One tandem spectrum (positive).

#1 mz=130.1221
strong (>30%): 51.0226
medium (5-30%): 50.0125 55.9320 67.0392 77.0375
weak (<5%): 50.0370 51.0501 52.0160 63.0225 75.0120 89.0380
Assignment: Tentative composition C7H16NO+. This scan alone may not settle the call. Estimated probability 0.87. Retention 1.4 min.
Peak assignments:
m/z 51.0226 C4H3+ (loss of C3H13NO)

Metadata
Species: Antarctic bacteria
MS platform: Agilent QTOF
Medium: YES
Dataset: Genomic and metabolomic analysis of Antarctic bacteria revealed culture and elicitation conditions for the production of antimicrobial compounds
